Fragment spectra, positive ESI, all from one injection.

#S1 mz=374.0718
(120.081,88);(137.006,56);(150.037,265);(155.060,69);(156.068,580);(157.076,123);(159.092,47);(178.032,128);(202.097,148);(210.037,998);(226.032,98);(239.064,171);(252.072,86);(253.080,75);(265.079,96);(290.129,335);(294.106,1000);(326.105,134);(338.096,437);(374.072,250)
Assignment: Candidate ion formulas, none certain: C18H17ClN3O2S+ (score 0.78, explains 100%). The first would be C18H16ClN3O2S as [M+H]+. If C18H17ClN3O2S+: fragment formulas: 338.096 C18H16N3O2S+, 326.105 C18H17ClN3O+, 294.106 C17H16N3S+, 290.129 C18H16N3O+, 265.079 C16H13N2S+, 253.080 C15H13N2S+, 239.064 C14H11N2S+, 226.032 C13H8NOS+, 210.037 C13H8NS+, 202.097 C11H12N3O+, 178.032 C9H8NOS+, 159.092 C10H11N2+, 157.076 C10H9N2+, 155.060 C10H7N2+, 150.037 C8H8NS+, 137.006 C7H5OS+, 120.081 C8H10N+. Losses from the precursor: HCl to 338.096. Retention time: 3.6 min.

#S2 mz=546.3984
(121.065,370) "C8H9O+";(133.086,1000);(147.080,167) "C10H11O+";(149.096,70) "C10H13O+";(165.091,469) "C10H13O2+";(167.980,145);(177.112,274);(184.073,62);(185.991,81);(209.117,221) "C12H17O3+";(247.205,524) "C17H27O+";(273.221,46) "C19H29O+";(284.870,99);(291.232,878) "C19H31O2+";(306.852,63);(315.178,54);(335.256,43);(385.179,42);(403.232,171) "C20H35O8+";(485.204,138);(503.214,75);(529.371,46)
Assignment: [M+NH4]+ of C29H52O8; a weak lead is CCCCCCCCCc1ccc(OCCOCCOCCOCCOCCOCCOCCO)cc1 or something close to it. Estimated probability 0.51. Retention time: 6.8 min.
Structure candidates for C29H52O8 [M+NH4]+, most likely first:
21% CCCCCCCCCc1ccc(OCCOCCOCCOCCOCCOCCOCCO)cc1
17% CCCCCCC(C)(C)c1ccc(OCCOCCOCCOCCOCCOCCOCCO)cc1
62% other

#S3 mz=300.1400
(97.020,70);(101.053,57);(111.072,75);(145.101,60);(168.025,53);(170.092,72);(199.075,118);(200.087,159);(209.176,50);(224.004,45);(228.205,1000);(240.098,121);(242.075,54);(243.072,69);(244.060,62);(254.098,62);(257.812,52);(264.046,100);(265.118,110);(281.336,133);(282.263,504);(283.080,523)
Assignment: Fragments with one fitting formula: 145.101 C11H13+. Retention time: 7.1 min.

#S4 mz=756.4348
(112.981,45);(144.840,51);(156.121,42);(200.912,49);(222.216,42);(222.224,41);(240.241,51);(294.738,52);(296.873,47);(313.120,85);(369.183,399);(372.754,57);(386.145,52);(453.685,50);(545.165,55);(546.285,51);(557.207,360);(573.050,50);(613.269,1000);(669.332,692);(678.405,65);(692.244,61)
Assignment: Candidate ion formulas, none certain: C35H66NO16+ (score 0.45, explains 52%). Retention time: 8.8 min.

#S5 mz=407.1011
(141.070,36) "C11H9+";(165.031,76) "C5H10O4P+";(177.031,137) "C6H10O4P+";(239.047,115) "C11H12O4P+";(351.039,798) "C12H17O8P2+";(407.102,1000) "C16H25O8P2+ (precursor)"
Assignment: Best ion formula, uncertain: C16H25O8P2+. Estimated probability 0.61. Retention time: 4.6 min.
Structure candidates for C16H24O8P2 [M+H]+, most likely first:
14% COP1(=O)OCC2(CO1)COP(=O)(Oc1ccc(C(C)(C)C)cc1)OC2 (in silico)
86% other

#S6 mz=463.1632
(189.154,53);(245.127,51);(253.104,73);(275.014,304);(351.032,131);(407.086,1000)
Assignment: Probably not a sample metabolite as such: nickel adduct ion, NiC18H35N3O5S+. Estimated probability 0.65. Retention time: 4.8 min.

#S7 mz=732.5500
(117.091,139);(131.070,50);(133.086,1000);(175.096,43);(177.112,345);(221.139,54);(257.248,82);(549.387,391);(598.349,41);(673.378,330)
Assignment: Fragments with one fitting formula: 133.086 C6H13O3+, 131.070 C6H11O3+, 117.091 C6H13O2+. Possible markers: 133.086 (polyethylene glycol unit). Retention time: 6.9 min.

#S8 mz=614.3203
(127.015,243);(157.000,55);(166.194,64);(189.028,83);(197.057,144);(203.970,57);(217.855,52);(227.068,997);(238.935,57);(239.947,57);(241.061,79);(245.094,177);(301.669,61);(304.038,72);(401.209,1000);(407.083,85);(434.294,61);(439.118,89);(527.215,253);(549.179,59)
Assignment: Candidate ion formulas, none certain: C32H50NNaO7P+ (score 0.19, explains 72%). Retention time: 4.4 min.

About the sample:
MS platform: LTQ Velos ETD
Study design: Cerebrospinal fluid from patients with undiagnosed diseases, their relatives and a reference population of people with no known metabolic disease was analysed by lipidomics and metabolomics. Each patient is compared against the reference population to find outlying metabolites and lipids.
Sample: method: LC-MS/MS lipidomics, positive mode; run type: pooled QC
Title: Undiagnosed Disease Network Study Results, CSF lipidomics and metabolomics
